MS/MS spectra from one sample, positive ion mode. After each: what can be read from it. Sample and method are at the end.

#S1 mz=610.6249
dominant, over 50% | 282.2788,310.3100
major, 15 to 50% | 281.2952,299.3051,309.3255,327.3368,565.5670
Losses from the precursor: C2H7N to 565.5670. Formula candidates: C38H80N3O2+, score 0.85. Top candidate: [M+H]+ of C38H79N3O2. Under C38H80N3O2+: fragment formulas: 565.5670 C36H73N2O2+, 327.3368 C20H43N2O+, 310.3100 C20H40NO+, 309.3255 C20H41N2+, 299.3051 C18H39N2O+, 282.2788 C18H36NO+, 281.2952 C18H37N2+. RT = 757 s

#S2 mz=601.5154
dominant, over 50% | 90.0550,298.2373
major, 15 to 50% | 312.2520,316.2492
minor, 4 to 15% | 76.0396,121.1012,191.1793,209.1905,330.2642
Formula candidates: C34H69N2O6+, score 0.78. Under C34H69N2O6+: peaks explained: 330.2642 C18H36NO4+, 316.2492 C17H34NO4+, 312.2520 C18H34NO3+, 298.2373 C17H32NO3+, 209.1905 C14H25O+, 191.1793 C14H23+, 121.1012 C9H13+, 90.0550 C3H8NO2+, 76.0396 C2H6NO2+. RT = 769 s

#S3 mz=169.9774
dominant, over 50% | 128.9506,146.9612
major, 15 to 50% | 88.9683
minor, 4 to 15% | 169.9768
Likely inorganic or metal-containing ion. Estimated probability 0.80. RT = 793 s

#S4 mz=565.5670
dominant, over 50% | 282.2788 [C18H36NO+],310.3098 [C20H40NO+]
major, 15 to 50% | 281.2948 [C18H37N2+],299.3051 [C18H39N2O+],309.3255 [C20H41N2+],327.3370 [C20H43N2O+]
minor, 4 to 15% | 565.5691 [precursor]
Likely N-[2-(hexadecanoylamino)ethyl]octadecanamide, CCCCCCCCCCCCCCCCCC(=O)NCCNC(=O)CCCCCCCCCCCCCCC or a close isomer (C36H72N2O2, [M+H]+). Likely class: Fatty Acyls. Estimated probability 0.73. RT = 776 s.
Chance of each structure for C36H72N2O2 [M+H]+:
  N-[2-(hexadecanoylamino)ethyl]octadecanamide, CCCCCCCCCCCCCCCCCC(=O)NCCNC(=O)CCCCCCCCCCCCCCC: 0.73
  something else: 0.27

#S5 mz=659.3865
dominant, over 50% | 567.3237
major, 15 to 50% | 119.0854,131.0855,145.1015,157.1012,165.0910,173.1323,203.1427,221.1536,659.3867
Fragments with one fitting formula: 173.1323 C13H17+, 157.1012 C12H13+, 145.1015 C11H13+, 131.0855 C10H11+, 119.0854 C9H11+. Formula candidates: C41H56O5P+, score 0.19. RT = 776 s

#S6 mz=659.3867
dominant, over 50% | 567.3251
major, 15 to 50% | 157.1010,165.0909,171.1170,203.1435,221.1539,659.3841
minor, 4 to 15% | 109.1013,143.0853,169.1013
Fragments with one fitting formula: 171.1170 C13H15+, 169.1013 C13H13+, 157.1010 C12H13+, 143.0853 C11H11+, 109.1013 C8H13+. RT = 765 s

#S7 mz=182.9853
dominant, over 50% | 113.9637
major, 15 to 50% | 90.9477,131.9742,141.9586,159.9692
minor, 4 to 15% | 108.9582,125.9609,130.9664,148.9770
Likely iron adduct ion: FeC5H7N2O2+. Estimated probability 0.91. RT = 797 s

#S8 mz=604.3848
dominant, over 50% | 177.1275 [C12H17O+],207.1015 [C12H15O3+],263.1639 [C16H23O3+]
major, 15 to 50% | 87.0442 [C4H7O2+],121.0647 [C8H9O+]
minor, 4 to 15% | 163.0752 [C10H11O2+],219.1377 [C14H19O2+]
Likely Cc1cc(CCC(=O)OCCOCCOCCOC(=O)CCc2cc(C)c(O)c(C(C)(C)C)c2)cc(C(C)(C)C)c1O (C34H50O8, [M+NH4]+). Estimated probability 0.85. RT = 769 s.
Chance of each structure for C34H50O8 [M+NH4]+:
  Cc1cc(CCC(=O)OCCOCCOCCOC(=O)CCc2cc(C)c(O)c(C(C)(C)C)c2)cc(C(C)(C)C)c1O: 0.85
  something else: 0.15

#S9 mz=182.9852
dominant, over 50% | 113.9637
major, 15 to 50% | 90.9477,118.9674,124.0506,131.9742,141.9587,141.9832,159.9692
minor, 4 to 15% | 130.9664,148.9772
Likely inorganic or metal-containing ion. Estimated probability 0.80. RT = 761 s

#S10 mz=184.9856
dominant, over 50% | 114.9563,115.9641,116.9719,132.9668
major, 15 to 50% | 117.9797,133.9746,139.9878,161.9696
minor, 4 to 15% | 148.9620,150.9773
Likely inorganic or metal-containing ion. Estimated probability 0.80. RT = 753 s

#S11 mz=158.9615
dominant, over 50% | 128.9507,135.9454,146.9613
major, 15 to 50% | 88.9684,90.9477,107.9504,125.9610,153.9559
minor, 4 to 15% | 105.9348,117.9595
Likely inorganic or metal-containing ion. Estimated probability 0.80. RT = 797 s

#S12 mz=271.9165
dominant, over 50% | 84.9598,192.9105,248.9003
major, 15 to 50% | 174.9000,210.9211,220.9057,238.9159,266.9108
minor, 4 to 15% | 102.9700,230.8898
Likely inorganic or metal-containing ion. Estimated probability 0.80. RT = 793 s

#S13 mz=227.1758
dominant, over 50% | 100.1120 [C6H14N+],227.1755 [precursor]
major, 15 to 50% | 209.1648 [C12H21N2O+ (loss of H2O)]
minor, 4 to 15% | 83.0855 [C6H11+]
C12H23N2O2+; most likely C12H22N2O2 as [M+H]+. No structure assigned. Estimated probability 0.85. RT = 799 s.
Chance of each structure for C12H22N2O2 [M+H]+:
  1,8-diazacyclotetradecane-2,7-dione, O=C1CCCCC(=O)NCCCCCCN1: 0.38
  something else: 0.62

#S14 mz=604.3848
dominant, over 50% | 177.1274 [C12H17O+],263.1641 [C16H23O3+]
major, 15 to 50% | 87.0441 [C4H7O2+],121.0651 [C8H9O+],207.1016 [C12H15O3+]
minor, 4 to 15% | 163.0753 [C10H11O2+],219.1378 [C14H19O2+]
Likely Cc1cc(CCC(=O)OCCOCCOCCOC(=O)CCc2cc(C)c(O)c(C(C)(C)C)c2)cc(C(C)(C)C)c1O (C34H50O8, [M+NH4]+). Likely class: Benzene and substituted derivatives. Estimated probability 0.85. RT = 762 s.
Chance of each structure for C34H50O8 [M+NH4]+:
  Cc1cc(CCC(=O)OCCOCCOCCOC(=O)CCc2cc(C)c(O)c(C(C)(C)C)c2)cc(C(C)(C)C)c1O: 0.85
  something else: 0.15

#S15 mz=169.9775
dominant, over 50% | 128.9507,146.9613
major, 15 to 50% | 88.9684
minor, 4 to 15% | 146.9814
Likely inorganic or metal-containing ion. Estimated probability 0.80. RT = 798 s

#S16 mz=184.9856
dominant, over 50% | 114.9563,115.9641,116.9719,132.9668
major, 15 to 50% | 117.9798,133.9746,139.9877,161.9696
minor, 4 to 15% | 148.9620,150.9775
Likely inorganic or metal-containing ion. Estimated probability 0.80. RT = 771 s

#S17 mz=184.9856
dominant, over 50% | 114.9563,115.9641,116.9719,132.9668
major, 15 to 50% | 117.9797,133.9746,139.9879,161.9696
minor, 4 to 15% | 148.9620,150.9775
Likely inorganic or metal-containing ion. Estimated probability 0.80. RT = 759 s

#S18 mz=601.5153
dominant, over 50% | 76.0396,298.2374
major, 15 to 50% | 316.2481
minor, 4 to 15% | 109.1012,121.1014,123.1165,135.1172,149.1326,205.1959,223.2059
Formula candidates: C34H69N2O6+, score 0.75. Under C34H69N2O6+: assigned ions: 316.2481 C17H34NO4+, 298.2374 C17H32NO3+, 223.2059 C15H27O+, 205.1959 C15H25+, 149.1326 C11H17+, 135.1172 C10H15+, 123.1165 C9H15+, 121.1014 C9H13+, 109.1012 C8H13+, 76.0396 C2H6NO2+. RT = 753 s

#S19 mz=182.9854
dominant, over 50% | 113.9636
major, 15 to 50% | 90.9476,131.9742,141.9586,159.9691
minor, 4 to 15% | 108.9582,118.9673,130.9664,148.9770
Likely iron adduct ion: FeC5H7N2O2+. Estimated probability 0.91. RT = 786 s

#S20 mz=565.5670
dominant, over 50% | 282.2788 [C18H36NO+],310.3099 [C20H40NO+]
major, 15 to 50% | 281.2950 [C18H37N2+],299.3053 [C18H39N2O+],309.3260 [C20H41N2+],327.3366 [C20H43N2O+]
minor, 4 to 15% | 565.5682 [precursor]
Likely N-[2-(hexadecanoylamino)ethyl]octadecanamide, CCCCCCCCCCCCCCCCCC(=O)NCCNC(=O)CCCCCCCCCCCCCCC or a close isomer (C36H72N2O2, [M+H]+). Estimated probability 0.73. RT = 770 s.
Chance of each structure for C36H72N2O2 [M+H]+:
  N-[2-(hexadecanoylamino)ethyl]octadecanamide, CCCCCCCCCCCCCCCCCC(=O)NCCNC(=O)CCCCCCCCCCCCCCC: 0.73
  something else: 0.27

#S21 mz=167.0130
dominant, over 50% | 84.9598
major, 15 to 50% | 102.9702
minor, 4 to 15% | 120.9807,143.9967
Likely inorganic or metal-containing ion. Estimated probability 0.80. RT = 793 s

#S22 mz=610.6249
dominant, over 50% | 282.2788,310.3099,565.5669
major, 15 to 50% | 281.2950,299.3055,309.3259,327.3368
Losses from the precursor: C2H7N to 565.5669. Formula candidates: C38H80N3O2+, score 0.83. Top candidate: [M+H]+ of C38H79N3O2. Under C38H80N3O2+: fragment formulas: 565.5669 C36H73N2O2+, 327.3368 C20H43N2O+, 310.3099 C20H40NO+, 309.3259 C20H41N2+, 299.3055 C18H39N2O+, 282.2788 C18H36NO+, 281.2950 C18H37N2+. RT = 763 s

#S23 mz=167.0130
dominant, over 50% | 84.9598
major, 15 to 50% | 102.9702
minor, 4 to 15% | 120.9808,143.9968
Likely inorganic or metal-containing ion. Estimated probability 0.80. RT = 798 s

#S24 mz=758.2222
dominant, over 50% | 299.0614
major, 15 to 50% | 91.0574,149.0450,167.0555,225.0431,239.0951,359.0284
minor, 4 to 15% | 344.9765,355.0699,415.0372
Likely siloxane background ion. Estimated probability 0.95. RT = 769 s

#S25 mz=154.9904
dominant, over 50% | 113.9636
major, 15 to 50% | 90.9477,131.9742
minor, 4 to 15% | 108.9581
Likely inorganic or metal-containing ion. Estimated probability 0.80. RT = 798 s

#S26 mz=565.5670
dominant, over 50% | 282.2789 [C18H36NO+],310.3100 [C20H40NO+]
major, 15 to 50% | 281.2950 [C18H37N2+],299.3053 [C18H39N2O+],309.3261 [C20H41N2+],327.3367 [C20H43N2O+]
minor, 4 to 15% | 565.5660 [precursor]
Likely N-[2-(hexadecanoylamino)ethyl]octadecanamide, CCCCCCCCCCCCCCCCCC(=O)NCCNC(=O)CCCCCCCCCCCCCCC or a close isomer (C36H72N2O2, [M+H]+). Estimated probability 0.73. RT = 754 s.
Chance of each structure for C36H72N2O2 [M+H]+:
  N-[2-(hexadecanoylamino)ethyl]octadecanamide, CCCCCCCCCCCCCCCCCC(=O)NCCNC(=O)CCCCCCCCCCCCCCC: 0.73
  something else: 0.27

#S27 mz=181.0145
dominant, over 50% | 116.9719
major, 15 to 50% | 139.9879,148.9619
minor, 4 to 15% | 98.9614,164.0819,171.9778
Likely inorganic or metal-containing ion. Estimated probability 0.80. RT = 755 s

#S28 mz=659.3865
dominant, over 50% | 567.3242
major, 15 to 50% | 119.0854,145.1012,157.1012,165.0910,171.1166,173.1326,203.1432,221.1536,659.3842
Fragments with one fitting formula: 173.1326 C13H17+, 171.1166 C13H15+, 157.1012 C12H13+, 145.1012 C11H13+, 119.0854 C9H11+. Formula candidates: C41H56O5P+, score 0.17; C31H55N4O11+, score 0.14. RT = 771 s

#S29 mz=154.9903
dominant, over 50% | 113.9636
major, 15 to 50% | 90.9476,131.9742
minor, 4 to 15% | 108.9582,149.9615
Likely inorganic or metal-containing ion. Estimated probability 0.80. RT = 792 s

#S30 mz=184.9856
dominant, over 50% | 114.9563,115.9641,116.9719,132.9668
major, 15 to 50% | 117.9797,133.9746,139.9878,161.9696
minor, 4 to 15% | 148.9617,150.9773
Likely inorganic or metal-containing ion. Estimated probability 0.80. RT = 765 s

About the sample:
Source given for the study: environmental samples
MS platform: Q Exactive
Sample: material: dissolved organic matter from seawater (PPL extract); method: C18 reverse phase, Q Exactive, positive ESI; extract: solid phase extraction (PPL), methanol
Study: Lab ETNP 2017 and 2018
